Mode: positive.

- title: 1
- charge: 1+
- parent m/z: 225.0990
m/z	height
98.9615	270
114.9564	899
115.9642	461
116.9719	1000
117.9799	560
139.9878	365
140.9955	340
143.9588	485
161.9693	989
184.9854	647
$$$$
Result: Reads as inorganic or metal-containing ion. A better scan would help confirm this. tR 568 s.

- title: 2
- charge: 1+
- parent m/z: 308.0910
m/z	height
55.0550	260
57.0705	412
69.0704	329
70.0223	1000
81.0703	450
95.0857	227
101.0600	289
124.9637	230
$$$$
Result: Ion formula probably C18H14NO4+. A better scan would help confirm this. tR 572 s.

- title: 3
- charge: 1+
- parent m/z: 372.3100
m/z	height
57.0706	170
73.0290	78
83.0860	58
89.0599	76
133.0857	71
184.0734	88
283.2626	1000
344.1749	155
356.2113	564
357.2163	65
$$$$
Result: Ion formula probably C21H42NO4+. A better scan would help confirm this. tR 570 s.
Peaks: 283.2626 = C18H35O2+ loss of C3H7NO2 | 83.0860 = C6H11+ | 73.0290 = C3H5O2+ | 57.0706 = C4H9+

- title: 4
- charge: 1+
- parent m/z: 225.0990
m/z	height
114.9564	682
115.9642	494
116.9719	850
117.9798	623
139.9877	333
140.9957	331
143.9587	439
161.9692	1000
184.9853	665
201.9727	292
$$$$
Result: Reads as inorganic or metal-containing ion. A better scan would help confirm this. tR 570 s.

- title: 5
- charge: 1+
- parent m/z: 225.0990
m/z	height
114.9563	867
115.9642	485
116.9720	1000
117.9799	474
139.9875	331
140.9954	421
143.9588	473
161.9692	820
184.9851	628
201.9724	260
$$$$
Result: Reads as inorganic or metal-containing ion. A better scan would help confirm this. tR 575 s.

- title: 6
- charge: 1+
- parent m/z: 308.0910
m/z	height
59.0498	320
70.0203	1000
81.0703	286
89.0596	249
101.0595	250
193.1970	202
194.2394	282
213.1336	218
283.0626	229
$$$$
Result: Low-mass fragments fit 89.0596 C4H9O2+, 81.0703 C6H9+, 59.0498 C3H7O+. Commonly read as 89.0596 (polyethylene glycol unit), though other structures fit. No formula scored well. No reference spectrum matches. tR 577 s.

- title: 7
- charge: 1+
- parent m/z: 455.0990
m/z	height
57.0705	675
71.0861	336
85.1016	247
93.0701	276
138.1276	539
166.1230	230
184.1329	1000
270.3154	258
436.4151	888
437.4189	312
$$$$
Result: Low-mass fragments fit 93.0701 C7H9+, 85.1016 C6H13+, 71.0861 C5H11+, 57.0705 C4H9+. No formula scored well. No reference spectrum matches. tR 569 s.

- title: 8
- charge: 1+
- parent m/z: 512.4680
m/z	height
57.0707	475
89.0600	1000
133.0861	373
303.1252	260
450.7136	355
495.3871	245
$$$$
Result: Ion formula probably C31H62NO4+. tR 572 s.
Peaks: 57.0707 = C4H9+

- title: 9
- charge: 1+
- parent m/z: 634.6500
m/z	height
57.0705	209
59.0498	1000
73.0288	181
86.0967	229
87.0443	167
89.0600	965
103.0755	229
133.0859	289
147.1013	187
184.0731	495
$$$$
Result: Low-mass fragments fit 89.0600 C4H9O2+, 87.0443 C4H7O2+, 86.0967 C5H12N+, 73.0288 C3H5O2+, 59.0498 C3H7O+, 57.0705 C4H9+. Commonly read as 89.0600 (polyethylene glycol unit), though other structures fit. No formula scored well. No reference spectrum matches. tR 569 s.

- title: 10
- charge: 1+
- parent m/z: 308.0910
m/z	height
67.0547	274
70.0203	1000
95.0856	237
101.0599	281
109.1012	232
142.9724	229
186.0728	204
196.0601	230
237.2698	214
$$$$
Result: Ion formula probably C18H14NO4+. A better scan would help confirm this. tR 568 s.

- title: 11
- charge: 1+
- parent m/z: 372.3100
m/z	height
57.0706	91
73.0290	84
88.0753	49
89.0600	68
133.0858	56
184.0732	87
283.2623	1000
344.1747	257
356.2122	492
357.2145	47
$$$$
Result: Ion formula probably C21H42NO4+. A better scan would help confirm this. tR 571 s.
Peaks: 283.2623 = C18H35O2+ loss of C3H7NO2 | 88.0753 = C4H10NO+ | 73.0290 = C3H5O2+ | 57.0706 = C4H9+

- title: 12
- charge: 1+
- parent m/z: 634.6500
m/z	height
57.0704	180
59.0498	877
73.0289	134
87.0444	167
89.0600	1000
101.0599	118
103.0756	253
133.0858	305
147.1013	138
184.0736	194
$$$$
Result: Low-mass fragments fit 89.0600 C4H9O2+, 87.0444 C4H7O2+, 73.0289 C3H5O2+, 59.0498 C3H7O+, 57.0704 C4H9+. Commonly read as 89.0600 (polyethylene glycol unit), though other structures fit. No formula scored well. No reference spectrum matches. tR 574 s.

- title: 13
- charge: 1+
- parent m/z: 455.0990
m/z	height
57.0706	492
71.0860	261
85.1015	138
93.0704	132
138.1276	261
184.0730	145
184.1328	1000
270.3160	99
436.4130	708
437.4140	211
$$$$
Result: Low-mass fragments fit 93.0704 C7H9+, 85.1015 C6H13+, 71.0860 C5H11+, 57.0706 C4H9+. No formula scored well. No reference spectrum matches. tR 574 s.

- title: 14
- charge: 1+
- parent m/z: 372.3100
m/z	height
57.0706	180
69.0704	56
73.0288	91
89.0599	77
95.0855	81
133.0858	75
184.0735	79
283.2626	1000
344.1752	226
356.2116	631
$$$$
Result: Ion formula probably C21H42NO4+. A better scan would help confirm this. tR 575 s.
Peaks: 283.2626 = C18H35O2+ loss of C3H7NO2 | 95.0855 = C7H11+ | 73.0288 = C3H5O2+ | 69.0704 = C5H9+ | 57.0706 = C4H9+

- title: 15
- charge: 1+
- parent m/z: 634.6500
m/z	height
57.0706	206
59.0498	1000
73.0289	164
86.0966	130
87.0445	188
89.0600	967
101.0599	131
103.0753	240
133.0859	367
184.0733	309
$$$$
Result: Low-mass fragments fit 89.0600 C4H9O2+, 87.0445 C4H7O2+, 86.0966 C5H12N+, 73.0289 C3H5O2+, 59.0498 C3H7O+, 57.0706 C4H9+. Commonly read as 89.0600 (polyethylene glycol unit), though other structures fit. No formula scored well. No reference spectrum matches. tR 575 s.

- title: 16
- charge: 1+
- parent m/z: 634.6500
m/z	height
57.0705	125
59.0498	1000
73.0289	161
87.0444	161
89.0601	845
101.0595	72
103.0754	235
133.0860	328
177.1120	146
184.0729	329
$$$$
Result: Low-mass fragments fit 89.0601 C4H9O2+, 87.0444 C4H7O2+, 73.0289 C3H5O2+, 59.0498 C3H7O+, 57.0705 C4H9+. Commonly read as 89.0601 (polyethylene glycol unit), though other structures fit. No formula scored well. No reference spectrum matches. tR 576 s.

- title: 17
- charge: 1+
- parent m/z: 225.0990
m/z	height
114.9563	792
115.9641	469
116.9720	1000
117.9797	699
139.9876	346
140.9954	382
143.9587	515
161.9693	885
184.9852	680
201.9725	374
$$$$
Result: Reads as inorganic or metal-containing ion. A better scan would help confirm this. tR 574 s.

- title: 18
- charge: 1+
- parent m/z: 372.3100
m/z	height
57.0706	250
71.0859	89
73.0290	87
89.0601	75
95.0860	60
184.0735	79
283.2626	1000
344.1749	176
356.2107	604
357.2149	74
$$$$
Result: Ion formula probably C21H42NO4+. A better scan would help confirm this. tR 576 s.
Peaks: 283.2626 = C18H35O2+ loss of C3H7NO2 | 95.0860 = C7H11+ | 73.0290 = C3H5O2+ | 71.0859 = C5H11+ | 57.0706 = C4H9+

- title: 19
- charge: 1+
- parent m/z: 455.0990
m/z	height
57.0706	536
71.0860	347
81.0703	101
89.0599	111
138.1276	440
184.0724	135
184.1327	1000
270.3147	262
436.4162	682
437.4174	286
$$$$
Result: Low-mass fragments fit 89.0599 C4H9O2+, 81.0703 C6H9+, 71.0860 C5H11+, 57.0706 C4H9+. No formula scored well. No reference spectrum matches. tR 573 s.

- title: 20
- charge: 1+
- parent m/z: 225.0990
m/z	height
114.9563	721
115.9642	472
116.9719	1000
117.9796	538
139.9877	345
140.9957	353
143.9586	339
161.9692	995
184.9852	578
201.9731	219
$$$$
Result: Reads as inorganic or metal-containing ion. A better scan would help confirm this. tR 572 s.

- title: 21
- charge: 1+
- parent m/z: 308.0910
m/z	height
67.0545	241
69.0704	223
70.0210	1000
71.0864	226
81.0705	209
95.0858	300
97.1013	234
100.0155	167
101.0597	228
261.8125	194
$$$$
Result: Ion formula probably C18H14NO4+. A better scan would help confirm this. tR 576 s.

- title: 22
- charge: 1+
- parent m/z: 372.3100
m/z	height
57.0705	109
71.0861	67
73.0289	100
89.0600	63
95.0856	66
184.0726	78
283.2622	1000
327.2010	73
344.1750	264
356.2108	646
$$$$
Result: Ion formula probably C21H42NO4+. A better scan would help confirm this. tR 572 s.
Peaks: 283.2622 = C18H35O2+ loss of C3H7NO2 | 95.0856 = C7H11+ | 73.0289 = C3H5O2+ | 71.0861 = C5H11+ | 57.0705 = C4H9+

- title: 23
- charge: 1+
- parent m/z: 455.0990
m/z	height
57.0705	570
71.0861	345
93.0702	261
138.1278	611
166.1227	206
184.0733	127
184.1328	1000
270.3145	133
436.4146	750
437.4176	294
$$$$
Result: Low-mass fragments fit 93.0702 C7H9+, 71.0861 C5H11+, 57.0705 C4H9+. No formula scored well. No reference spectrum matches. tR 570 s.

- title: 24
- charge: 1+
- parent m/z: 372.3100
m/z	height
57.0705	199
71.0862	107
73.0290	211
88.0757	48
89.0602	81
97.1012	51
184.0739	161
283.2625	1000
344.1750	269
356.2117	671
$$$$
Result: Ion formula probably C21H42NO4+. A better scan would help confirm this. tR 573 s.
Peaks: 283.2625 = C18H35O2+ loss of C3H7NO2 | 97.1012 = C7H13+ | 88.0757 = C4H10NO+ | 73.0290 = C3H5O2+ | 71.0862 = C5H11+ | 57.0705 = C4H9+

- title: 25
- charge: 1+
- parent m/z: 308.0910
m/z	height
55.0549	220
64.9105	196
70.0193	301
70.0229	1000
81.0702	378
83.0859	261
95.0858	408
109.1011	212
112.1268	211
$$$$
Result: Ion formula probably C18H14NO4+. A better scan would help confirm this. tR 569 s.

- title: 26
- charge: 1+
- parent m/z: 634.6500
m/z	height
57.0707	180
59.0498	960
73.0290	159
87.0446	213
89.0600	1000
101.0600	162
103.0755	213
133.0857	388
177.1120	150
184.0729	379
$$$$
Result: Low-mass fragments fit 89.0600 C4H9O2+, 87.0446 C4H7O2+, 73.0290 C3H5O2+, 59.0498 C3H7O+, 57.0707 C4H9+. Commonly read as 89.0600 (polyethylene glycol unit), though other structures fit. No formula scored well. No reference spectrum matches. tR 571 s.

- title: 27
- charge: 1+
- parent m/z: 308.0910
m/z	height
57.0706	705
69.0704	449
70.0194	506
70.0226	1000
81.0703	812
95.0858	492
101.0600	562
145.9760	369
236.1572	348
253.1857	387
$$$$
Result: Ion formula probably C18H14NO4+. A better scan would help confirm this. tR 571 s.

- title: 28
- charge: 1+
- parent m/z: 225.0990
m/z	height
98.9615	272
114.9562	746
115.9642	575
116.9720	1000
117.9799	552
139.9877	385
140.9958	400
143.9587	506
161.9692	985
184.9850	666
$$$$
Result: Reads as inorganic or metal-containing ion. A better scan would help confirm this. tR 577 s.

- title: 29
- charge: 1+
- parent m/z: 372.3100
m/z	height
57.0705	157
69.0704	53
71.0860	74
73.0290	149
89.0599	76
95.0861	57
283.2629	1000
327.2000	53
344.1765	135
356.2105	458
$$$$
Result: Ion formula probably C21H42NO4+. A better scan would help confirm this. tR 569 s.
Peaks: 283.2629 = C18H35O2+ loss of C3H7NO2 | 95.0861 = C7H11+ | 73.0290 = C3H5O2+ | 71.0860 = C5H11+ | 69.0704 = C5H9+ | 57.0705 = C4H9+

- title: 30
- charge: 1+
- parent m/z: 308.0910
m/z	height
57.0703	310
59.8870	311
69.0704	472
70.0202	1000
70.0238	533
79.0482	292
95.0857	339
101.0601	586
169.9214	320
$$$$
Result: Ion formula probably C18H14NO4+. A better scan would help confirm this. tR 574 s.

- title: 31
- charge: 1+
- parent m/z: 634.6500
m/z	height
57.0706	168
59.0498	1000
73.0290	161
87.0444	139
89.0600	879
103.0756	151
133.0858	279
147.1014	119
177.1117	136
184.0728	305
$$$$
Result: Low-mass fragments fit 89.0600 C4H9O2+, 87.0444 C4H7O2+, 73.0290 C3H5O2+, 59.0498 C3H7O+, 57.0706 C4H9+. Commonly read as 89.0600 (polyethylene glycol unit), though other structures fit. No formula scored well. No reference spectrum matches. tR 573 s.

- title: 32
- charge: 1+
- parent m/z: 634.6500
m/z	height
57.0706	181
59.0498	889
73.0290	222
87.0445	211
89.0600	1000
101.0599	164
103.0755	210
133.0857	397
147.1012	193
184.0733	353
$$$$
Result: Low-mass fragments fit 89.0600 C4H9O2+, 87.0445 C4H7O2+, 73.0290 C3H5O2+, 59.0498 C3H7O+, 57.0706 C4H9+. Commonly read as 89.0600 (polyethylene glycol unit), though other structures fit. No formula scored well. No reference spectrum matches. tR 570 s.

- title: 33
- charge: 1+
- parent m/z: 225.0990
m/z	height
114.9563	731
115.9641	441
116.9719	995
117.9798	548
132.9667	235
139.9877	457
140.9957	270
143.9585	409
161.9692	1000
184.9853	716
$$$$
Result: Reads as inorganic or metal-containing ion. A better scan would help confirm this. tR 573 s.

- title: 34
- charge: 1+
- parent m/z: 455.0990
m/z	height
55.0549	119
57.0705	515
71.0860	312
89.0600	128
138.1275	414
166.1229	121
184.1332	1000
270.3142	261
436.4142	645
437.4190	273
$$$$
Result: Low-mass fragments fit 89.0600 C4H9O2+, 71.0860 C5H11+, 57.0705 C4H9+, 55.0549 C4H7+. No formula scored well. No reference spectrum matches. tR 572 s.

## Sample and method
Sample origin: Papio
Acquired on: Q Exactive
Preparation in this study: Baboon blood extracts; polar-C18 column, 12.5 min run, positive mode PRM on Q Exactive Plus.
Material: blood
Method: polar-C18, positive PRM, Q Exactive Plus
Study: Massive UTEP BB Pos PRM 04192019
